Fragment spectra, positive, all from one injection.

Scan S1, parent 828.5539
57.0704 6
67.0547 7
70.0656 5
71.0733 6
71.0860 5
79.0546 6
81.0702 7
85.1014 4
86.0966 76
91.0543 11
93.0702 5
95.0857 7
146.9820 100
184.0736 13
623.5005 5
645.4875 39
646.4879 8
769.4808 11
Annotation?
Likely formula C46H80NO8P ([M+Na]+, ion C46H80NNaO8P+). It comes off at 6.4 min.
Peak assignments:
- 57.0704 = C4H9+
- 67.0547 = C5H7+
- 70.0656 = C4H8N+
- 71.0860 = C5H11+
- 79.0546 = C6H7+
- 81.0702 = C6H9+
- 85.1014 = C6H13+
- 86.0966 = C5H12N+
- 91.0543 = C7H7+
- 93.0702 = C7H9+
- 95.0857 = C7H11+
- 146.9820 = C2H5NaO4P+
- 769.4808 = C43H71NaO8P+ (loss of C3H9N)

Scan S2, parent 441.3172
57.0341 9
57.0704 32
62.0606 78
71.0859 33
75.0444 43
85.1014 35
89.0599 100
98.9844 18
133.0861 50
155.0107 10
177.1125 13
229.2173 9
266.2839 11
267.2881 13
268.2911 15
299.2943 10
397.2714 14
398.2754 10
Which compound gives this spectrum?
Low-mass fragments fit 133.0861 C6H13O3+, 89.0599 C4H9O2+, 85.1014 C6H13+, 75.0444 C3H7O2+, 71.0859 C5H11+, 62.0606 C2H8NO+, 57.0704 C4H9+, 57.0341 C3H5O+. Formula: undetermined. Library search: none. It comes off at 6.4 min.

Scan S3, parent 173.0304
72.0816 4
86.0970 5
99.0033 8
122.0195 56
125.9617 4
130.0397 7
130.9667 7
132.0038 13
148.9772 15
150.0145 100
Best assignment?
Reads as inorganic or metal-containing ion. This scan alone may not settle the call. It comes off at 6.4 min.
